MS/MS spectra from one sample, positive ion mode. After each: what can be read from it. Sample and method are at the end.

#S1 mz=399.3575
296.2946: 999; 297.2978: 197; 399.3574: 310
Likely pendecamaine, CCCCCCCCCCCCCCCC(=O)NCCC[N+](C)(C)CC(=O)[O-] or a close isomer (C23H46N2O3, [M+H]+). Likely class: Carboxylic acids and derivatives. Estimated probability 0.80. RT 351 s.
Structure candidates for C23H46N2O3 [M+H]+, most likely first: 80% pendecamaine, CCCCCCCCCCCCCCCC(=O)NCCC[N+](C)(C)CC(=O)[O-] | 20% other
Fragment ions: 296.2946 = C19H38NO+ (loss of C4H9NO2) | 399.3574 = C23H47N2O3+ (precursor)

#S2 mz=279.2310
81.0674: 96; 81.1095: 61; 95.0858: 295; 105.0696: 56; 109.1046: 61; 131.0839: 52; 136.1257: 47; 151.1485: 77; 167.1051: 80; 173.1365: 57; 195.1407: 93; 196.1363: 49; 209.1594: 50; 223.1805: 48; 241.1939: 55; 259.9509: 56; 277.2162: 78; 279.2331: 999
Tentatively the lipid FA 18:3 (C18H30O2, [M+H]+). RT 355 s.

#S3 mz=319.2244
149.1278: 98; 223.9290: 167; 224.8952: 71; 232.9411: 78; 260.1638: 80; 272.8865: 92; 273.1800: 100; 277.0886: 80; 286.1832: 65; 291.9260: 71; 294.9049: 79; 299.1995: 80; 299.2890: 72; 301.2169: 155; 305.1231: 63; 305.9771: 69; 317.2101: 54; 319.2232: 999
Ion formula probably C20H31O3+. This scan alone may not settle the call. RT 355 s.

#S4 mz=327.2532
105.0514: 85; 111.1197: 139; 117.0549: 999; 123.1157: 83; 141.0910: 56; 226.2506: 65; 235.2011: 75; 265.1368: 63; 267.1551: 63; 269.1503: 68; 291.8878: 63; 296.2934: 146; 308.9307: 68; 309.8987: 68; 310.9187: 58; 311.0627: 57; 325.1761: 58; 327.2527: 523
Ion formula probably C19H35O4+. Estimated probability 0.53. RT 355 s.
Fragment ions: 117.0549 = C5H9O3+ | 123.1157 = C9H15+ | 141.0910 = C8H13O2+ (loss of C11H22O2) | 327.2527 = C19H35O4+ (precursor)

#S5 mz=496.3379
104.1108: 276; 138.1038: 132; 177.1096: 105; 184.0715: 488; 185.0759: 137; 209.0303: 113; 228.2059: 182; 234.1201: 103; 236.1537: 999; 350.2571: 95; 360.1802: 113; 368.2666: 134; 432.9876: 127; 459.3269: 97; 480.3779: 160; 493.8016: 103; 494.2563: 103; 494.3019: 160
Ion formula probably C24H51NO7P+. Estimated probability 0.66. RT 355 s.
Fragment ions: 184.0715 = C5H15NO4P+

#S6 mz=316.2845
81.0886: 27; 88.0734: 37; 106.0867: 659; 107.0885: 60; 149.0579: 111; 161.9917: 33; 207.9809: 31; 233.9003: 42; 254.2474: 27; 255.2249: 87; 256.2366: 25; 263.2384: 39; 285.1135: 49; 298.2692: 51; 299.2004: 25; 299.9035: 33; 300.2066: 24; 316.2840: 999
Likely formula C18H37NO3 ([M+H]+, ion C18H38NO3+). Estimated probability 0.75. RT 358 s.
Structure candidates for C18H37NO3 [M+H]+, most likely first: 10% N,N-bis(2-hydroxyethyl)tetradecanamide, CCCCCCCCCCCCCC(=O)N(CCO)CCO | 4% N-[2-(2-hydroxyethoxy)ethyl]tetradecanamide, CCCCCCCCCCCCCC(=O)NCCOCCO | 86% other
Fragment ions: 106.0867 = C4H12NO2+ | 254.2474 = C16H32NO+ (loss of C2H6O2) | 263.2384 = C18H31O+ (loss of 2 H2O + NH3) | 316.2840 = C18H38NO3+ (precursor)

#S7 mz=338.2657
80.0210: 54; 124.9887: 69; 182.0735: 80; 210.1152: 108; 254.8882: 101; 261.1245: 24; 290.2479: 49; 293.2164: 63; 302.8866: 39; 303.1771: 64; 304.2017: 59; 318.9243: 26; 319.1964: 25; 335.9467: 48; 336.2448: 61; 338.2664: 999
Ion formula probably C20H36NO3+. This scan alone may not settle the call. RT 358 s.

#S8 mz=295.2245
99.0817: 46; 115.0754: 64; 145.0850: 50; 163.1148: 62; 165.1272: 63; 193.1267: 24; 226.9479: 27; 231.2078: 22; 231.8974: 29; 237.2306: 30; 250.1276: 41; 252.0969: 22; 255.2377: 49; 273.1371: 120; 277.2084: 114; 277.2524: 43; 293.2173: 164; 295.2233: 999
Ion formula probably C18H31O3+. This scan alone may not settle the call. RT 359 s.

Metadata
Species: Homo sapiens
MS platform: maXis
Sample: clinical group: healthy; extract: ethanol-water 1:1; method: C18 reverse phase, ESI positive, maXis; material: facial skin swab
Project: Shiseido skin samples
Accession: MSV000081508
